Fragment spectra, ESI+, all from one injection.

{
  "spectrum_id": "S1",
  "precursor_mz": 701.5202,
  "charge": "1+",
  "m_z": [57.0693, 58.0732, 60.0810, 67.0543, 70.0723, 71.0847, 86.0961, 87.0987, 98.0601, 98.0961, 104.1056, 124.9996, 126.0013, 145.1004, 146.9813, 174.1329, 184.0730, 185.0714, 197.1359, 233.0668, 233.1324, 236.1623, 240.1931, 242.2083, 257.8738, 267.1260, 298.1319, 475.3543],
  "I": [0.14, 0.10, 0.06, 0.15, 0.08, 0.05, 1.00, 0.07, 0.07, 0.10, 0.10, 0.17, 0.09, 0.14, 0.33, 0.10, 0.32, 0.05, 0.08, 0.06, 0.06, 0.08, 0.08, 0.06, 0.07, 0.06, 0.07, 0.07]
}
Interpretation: A weak lead: SM 31:0;O3, C36H75N2O7P, [M+Na]+. Estimated probability 0.57. tR 5.5 min.
Assigned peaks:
- 475.3543 = C26H52O5P+
- 240.1931 = C12H27NNaO2+
- 236.1623 = C12H23NNaO2+
- 233.1324 = C18H17+
- 146.9813 = C2H5NaO4P+
- 145.1004 = C11H13+
- 104.1056 = C5H14NO+
- 98.0961 = C6H12N+
- 98.0601 = C5H8NO+
- 86.0961 = C5H12N+
- 71.0847 = C5H11+
- 67.0543 = C5H7+
- 60.0810 = C3H10N+
- 57.0693 = C4H9+

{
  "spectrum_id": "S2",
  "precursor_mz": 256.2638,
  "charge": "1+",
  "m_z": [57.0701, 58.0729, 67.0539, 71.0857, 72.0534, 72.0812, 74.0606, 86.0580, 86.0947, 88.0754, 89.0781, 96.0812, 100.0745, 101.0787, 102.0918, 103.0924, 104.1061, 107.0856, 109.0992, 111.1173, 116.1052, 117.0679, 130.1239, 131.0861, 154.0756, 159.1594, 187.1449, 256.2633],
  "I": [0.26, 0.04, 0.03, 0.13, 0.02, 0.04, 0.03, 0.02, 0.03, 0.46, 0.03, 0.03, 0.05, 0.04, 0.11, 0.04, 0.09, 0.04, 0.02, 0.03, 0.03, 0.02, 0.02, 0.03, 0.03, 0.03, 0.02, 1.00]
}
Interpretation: Likely formula C16H33NO ([M+H]+, ion C16H34NO+). Estimated probability 0.90. tR 5.9 min.
Structure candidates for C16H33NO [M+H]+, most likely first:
- Palmitamide, CCCCCCCCCCCCCCCC(N)=O (0.25)
- something else (0.75)
Assigned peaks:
- 256.2633 = C16H34NO+ precursor
- 111.1173 = C8H15+ loss of C8H19NO
- 107.0856 = C8H11+ loss of C8H23NO
- 104.1061 = C5H14NO+ loss of C11H20
- 102.0918 = C5H12NO+ loss of C11H22
- 100.0745 = C5H10NO+ loss of C11H24
- 96.0812 = C6H10N+ loss of C10H24O
- 88.0754 = C4H10NO+ loss of C12H24
- 74.0606 = C3H8NO+ loss of C13H26
- 72.0812 = C4H10N+ loss of C12H24O
- 71.0857 = C5H11+ loss of C11H23NO
- 67.0539 = C5H7+ loss of C11H27NO
- 57.0701 = C4H9+ loss of C12H25NO

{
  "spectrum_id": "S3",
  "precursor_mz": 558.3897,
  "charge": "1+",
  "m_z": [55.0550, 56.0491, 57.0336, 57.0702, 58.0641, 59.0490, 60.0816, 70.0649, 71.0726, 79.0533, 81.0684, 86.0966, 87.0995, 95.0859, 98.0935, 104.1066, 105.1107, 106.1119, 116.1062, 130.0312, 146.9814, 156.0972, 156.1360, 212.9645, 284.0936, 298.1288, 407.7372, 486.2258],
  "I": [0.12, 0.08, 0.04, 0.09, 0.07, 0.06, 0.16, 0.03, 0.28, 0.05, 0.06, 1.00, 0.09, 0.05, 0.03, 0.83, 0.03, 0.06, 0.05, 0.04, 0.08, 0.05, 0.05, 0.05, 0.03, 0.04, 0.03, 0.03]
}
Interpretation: Likely formula C28H58NO6P ([M+Na]+, ion C28H58NNaO6P+). Likely class: Glycerophospholipids. Estimated probability 0.83. tR 5.5 min.
Assigned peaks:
- 146.9814 = C2H5NaO4P+
- 116.1062 = C6H14NO+
- 104.1066 = C5H14NO+
- 95.0859 = C7H11+
- 86.0966 = C5H12N+
- 79.0533 = C6H7+
- 59.0490 = C3H7O+
- 58.0641 = C3H8N+
- 57.0702 = C4H9+
- 57.0336 = C3H5O+
- 56.0491 = C3H6N+
- 55.0550 = C4H7+

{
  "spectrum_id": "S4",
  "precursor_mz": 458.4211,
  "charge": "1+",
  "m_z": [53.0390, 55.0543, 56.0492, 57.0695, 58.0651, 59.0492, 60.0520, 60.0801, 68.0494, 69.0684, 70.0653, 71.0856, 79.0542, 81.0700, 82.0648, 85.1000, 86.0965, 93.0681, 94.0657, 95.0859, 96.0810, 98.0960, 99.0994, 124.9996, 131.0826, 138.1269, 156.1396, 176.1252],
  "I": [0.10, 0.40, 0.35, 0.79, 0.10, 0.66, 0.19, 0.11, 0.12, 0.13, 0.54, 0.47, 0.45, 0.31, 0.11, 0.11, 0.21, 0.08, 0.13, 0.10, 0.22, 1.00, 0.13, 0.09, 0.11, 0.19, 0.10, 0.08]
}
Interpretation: Likely formula C27H55NO4 ([M+H]+, ion C27H56NO4+). A better scan would help confirm this. Estimated probability 0.77. tR 5.4 min.
Assigned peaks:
- 138.1269 = C9H16N+
- 98.0960 = C6H12N+
- 96.0810 = C6H10N+
- 95.0859 = C7H11+
- 94.0657 = C6H8N+
- 86.0965 = C5H12N+
- 85.1000 = C6H13+
- 82.0648 = C5H8N+
- 81.0700 = C6H9+
- 79.0542 = C6H7+
- 71.0856 = C5H11+
- 70.0653 = C4H8N+
- 68.0494 = C4H6N+
- 60.0801 = C3H10N+
- 59.0492 = C3H7O+
- 58.0651 = C3H8N+
- 57.0695 = C4H9+
- 56.0492 = C3H6N+
- 55.0543 = C4H7+
- 53.0390 = C4H5+

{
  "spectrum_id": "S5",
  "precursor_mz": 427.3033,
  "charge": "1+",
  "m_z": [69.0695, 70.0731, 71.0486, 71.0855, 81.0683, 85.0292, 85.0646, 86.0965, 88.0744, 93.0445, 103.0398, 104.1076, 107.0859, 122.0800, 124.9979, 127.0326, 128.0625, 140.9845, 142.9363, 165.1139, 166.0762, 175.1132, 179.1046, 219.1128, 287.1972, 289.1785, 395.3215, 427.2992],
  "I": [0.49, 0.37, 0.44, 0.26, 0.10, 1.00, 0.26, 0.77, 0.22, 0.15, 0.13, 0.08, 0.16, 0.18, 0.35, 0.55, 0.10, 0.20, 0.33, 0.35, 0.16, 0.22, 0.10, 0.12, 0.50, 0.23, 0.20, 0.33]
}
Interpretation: Small ions: 122.0800 C4H12NO3+, 107.0859 C8H11+, 93.0445 C5H5N2+, 86.0965 C5H12N+, 85.0646 C5H9O+, 71.0855 C5H11+, 69.0695 C5H9+. Commonly read as 86.0965 (leucine or isoleucine immonium), though other structures fit. tR 5.4 min.

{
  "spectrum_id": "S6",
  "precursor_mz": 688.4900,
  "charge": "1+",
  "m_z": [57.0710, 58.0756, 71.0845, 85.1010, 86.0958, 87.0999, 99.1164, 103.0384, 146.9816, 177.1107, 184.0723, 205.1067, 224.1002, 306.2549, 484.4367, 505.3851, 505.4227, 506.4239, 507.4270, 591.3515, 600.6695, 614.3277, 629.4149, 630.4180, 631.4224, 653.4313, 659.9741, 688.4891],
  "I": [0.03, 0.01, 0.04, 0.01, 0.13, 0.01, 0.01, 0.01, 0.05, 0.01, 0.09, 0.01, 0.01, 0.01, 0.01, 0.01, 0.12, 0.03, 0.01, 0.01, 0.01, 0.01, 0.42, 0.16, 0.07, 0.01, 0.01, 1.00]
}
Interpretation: Likely formula C37H70NO8P ([M+H]+, ion C37H71NO8P+). A better scan would help confirm this. Estimated probability 0.75. tR 6.0 min.
Assigned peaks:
- 688.4891 = C37H71NO8P+ precursor
- 629.4149 = C34H62O8P+ loss of C3H9N
- 505.4227 = C32H57O4+ loss of C5H14NO4P
- 86.0958 = C5H12N+
- 71.0845 = C5H11+

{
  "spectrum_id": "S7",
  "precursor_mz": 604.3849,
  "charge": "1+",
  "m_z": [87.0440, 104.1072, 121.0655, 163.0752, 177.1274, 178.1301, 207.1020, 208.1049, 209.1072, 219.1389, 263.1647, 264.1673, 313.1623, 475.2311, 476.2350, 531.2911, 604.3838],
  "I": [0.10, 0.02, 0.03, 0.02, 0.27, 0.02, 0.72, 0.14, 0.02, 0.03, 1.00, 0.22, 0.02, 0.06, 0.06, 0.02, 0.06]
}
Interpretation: [M+NH4]+ of C34H50O8, probably Cc1cc(CCC(=O)OCCOCCOCCOC(=O)CCc2cc(C)c(O)c(C(C)(C)C)c2)cc(C(C)(C)C)c1O. Likely class: Benzene and substituted derivatives. Estimated probability 0.74. tR 5.3 min.
Structure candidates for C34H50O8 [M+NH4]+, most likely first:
- Cc1cc(CCC(=O)OCCOCCOCCOC(=O)CCc2cc(C)c(O)c(C(C)(C)C)c2)cc(C(C)(C)C)c1O (0.74)
- Cc1cc(O)c(C(C)(C)C)cc1CCC(=O)OCCOCCOCCOC(=O)CCc1cc(C(C)(C)C)c(O)cc1C (0.05)
- something else (0.21)
Assigned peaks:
- 604.3838 = C34H54NO8+ precursor
- 475.2311 = C26H35O8+ loss of C8H19N
- 263.1647 = C16H23O3+ (piece *CCOC(=O)CCc1cc(C)c(O)c(C(C)(C)C)c1)
- 207.1020 = C12H15O3+
- 177.1274 = C12H17O+ (piece *Cc1cc(C)c(O)c(C(C)(C)C)c1)
- 87.0440 = C4H7O2+

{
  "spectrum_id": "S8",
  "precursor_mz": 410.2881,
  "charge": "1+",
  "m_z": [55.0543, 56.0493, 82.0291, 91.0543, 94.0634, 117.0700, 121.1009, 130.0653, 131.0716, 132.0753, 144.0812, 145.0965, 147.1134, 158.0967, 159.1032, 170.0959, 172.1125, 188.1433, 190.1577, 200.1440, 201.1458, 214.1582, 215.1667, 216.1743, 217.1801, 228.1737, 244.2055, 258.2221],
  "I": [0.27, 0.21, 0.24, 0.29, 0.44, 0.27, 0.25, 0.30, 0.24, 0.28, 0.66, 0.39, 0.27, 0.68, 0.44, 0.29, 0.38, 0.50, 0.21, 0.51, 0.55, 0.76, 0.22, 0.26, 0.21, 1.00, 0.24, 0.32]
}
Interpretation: Small ions: 172.1125 C12H14N+, 170.0959 C12H12N+, 158.0967 C11H12N+, 145.0965 C6H13N2O2+, 130.0653 C9H8N+, 121.1009 C9H13+, 117.0700 C9H9+, 91.0543 C7H7+, 82.0291 C4H4NO+, 56.0493 C3H6N+, 55.0543 C4H7+. Commonly read as 130.0653 (indole methylene), 91.0543 (benzyl or tropylium), though other structures fit. tR 5.4 min.

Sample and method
Organism or sample type: Tunicata
Instrument: 6545 Q-TOF LC/MS
Preparation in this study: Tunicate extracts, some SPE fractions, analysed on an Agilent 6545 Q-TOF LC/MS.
Method: Agilent 6545 Q-TOF LC/MS
Material: tunicate
Data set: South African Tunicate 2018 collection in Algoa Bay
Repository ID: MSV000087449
